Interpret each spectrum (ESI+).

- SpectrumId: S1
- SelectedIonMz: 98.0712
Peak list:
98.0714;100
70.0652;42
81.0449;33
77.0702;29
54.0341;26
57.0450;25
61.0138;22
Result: The ion is C4H8N3+. The spectrum may be mixed. Retention 32.8 min. Collision energy 53.

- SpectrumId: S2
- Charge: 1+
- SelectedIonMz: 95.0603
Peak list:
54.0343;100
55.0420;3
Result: The ion is C5H7N2+. Estimated probability 1.00. Retention 32.8 min. Collision energy 53.
Fragment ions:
54.0343 C3H4N+ loss of C2H3N

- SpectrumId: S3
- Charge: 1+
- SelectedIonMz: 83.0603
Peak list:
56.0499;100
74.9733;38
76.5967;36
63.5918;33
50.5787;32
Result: The ion is C4H7N2+. A better scan would help confirm this. Much of the strong signal is not assigned to this ion. Retention 32.8 min. Collision energy 53.

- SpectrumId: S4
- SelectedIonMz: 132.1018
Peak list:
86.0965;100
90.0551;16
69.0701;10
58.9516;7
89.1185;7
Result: Tentatively Leucine, CC(C)CC(N)C(=O)O or a related isomer (C6H13NO2, [M+H]+). Class: Carboxylic acids and derivatives. Estimated probability 0.54. Retention 32.8 min. Collision energy 53.
Candidates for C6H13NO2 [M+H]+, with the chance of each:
0.39 Leucine, CC(C)CC(N)C(=O)O
0.10 Isoleucine, CCC(C)C(N)C(=O)O
0.51 none of these
Fragment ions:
69.0701 C5H9+ loss of CH5NO2
86.0965 C5H12N+ loss of CH2O2
90.0551 C3H8NO2+ loss of C3H6

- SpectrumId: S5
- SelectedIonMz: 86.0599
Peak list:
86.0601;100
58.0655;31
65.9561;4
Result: The ion is C4H8NO+. A better scan would help confirm this. Estimated probability 0.98. Retention 32.8 min. Collision energy 53.
Fragment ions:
58.0655 C3H8N+ loss of CO
86.0601 C4H8NO+ precursor

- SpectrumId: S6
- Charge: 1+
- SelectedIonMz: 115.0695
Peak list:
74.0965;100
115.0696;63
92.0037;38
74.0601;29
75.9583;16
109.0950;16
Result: Best ion formula, uncertain: C4H8N3O+. The selected precursor is its M+1 isotope peak. Retention 32.8 min. Collision energy 53.

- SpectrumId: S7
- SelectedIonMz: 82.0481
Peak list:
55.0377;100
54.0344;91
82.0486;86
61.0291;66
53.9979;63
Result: The ion is C4H5N2+. The selected precursor is its M+1 isotope peak. Retention 32.9 min. Collision energy 53.

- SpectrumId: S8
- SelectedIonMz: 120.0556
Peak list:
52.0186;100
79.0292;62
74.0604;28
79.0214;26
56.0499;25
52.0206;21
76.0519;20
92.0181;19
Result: The ion is C6H6N3+. A better scan would help confirm this. Estimated probability 0.97. The spectrum may be mixed. Retention 32.9 min. Collision energy 53.
Fragment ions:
52.0186 C3H2N+ loss of C3H4N2
79.0292 C4H3N2+ loss of C2H3N

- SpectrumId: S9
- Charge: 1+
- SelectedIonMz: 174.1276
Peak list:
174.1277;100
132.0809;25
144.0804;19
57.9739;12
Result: Likely formula C12H15N ([M+H]+, ion C12H16N+). Estimated probability 0.77. Retention 32.9 min. Collision energy 53.
Candidates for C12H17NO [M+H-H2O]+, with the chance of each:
0.10 Pentedrone, CCCC(NC)C(=O)c1ccccc1
0.90 none of these
Fragment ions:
132.0809 C9H10N+ loss of C3H6
144.0804 C10H10N+ loss of C2H6
174.1277 C12H16N+ precursor

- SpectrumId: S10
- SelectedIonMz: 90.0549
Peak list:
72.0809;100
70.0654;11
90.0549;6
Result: The ion is C3H8NO2+. Much of the strong signal is not assigned to this ion. Retention 32.9 min. Collision energy 53.

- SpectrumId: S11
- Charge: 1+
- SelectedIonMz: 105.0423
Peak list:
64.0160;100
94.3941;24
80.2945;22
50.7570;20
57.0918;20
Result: The ion is C4H6N2Na+. This ion alone may not settle the call. Estimated probability 0.98. Retention 32.9 min. Collision energy 53.
Fragment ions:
64.0160 C2H3NNa+ loss of C2H3N

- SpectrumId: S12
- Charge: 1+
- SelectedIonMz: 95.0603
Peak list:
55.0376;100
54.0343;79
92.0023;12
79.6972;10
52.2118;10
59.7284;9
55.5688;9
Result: The ion is C5H7N2+. Much of the strong signal is not assigned to this ion. Retention 32.9 min. Collision energy 53.

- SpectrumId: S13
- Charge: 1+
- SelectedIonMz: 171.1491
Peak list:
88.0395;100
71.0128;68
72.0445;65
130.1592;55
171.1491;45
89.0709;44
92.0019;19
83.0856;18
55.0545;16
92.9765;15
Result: The ion is C9H19N2O+. A better scan would help confirm this. Much of the strong signal is not assigned to this ion. Retention 33.0 min. Collision energy 53.

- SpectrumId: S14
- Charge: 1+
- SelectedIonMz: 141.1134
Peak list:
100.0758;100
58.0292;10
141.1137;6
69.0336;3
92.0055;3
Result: Best ion formula, uncertain: C6H13N4+. Retention 33.0 min. Collision energy 53.

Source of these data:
Acquired on: Thermo Q Exactive Orbitrap
Run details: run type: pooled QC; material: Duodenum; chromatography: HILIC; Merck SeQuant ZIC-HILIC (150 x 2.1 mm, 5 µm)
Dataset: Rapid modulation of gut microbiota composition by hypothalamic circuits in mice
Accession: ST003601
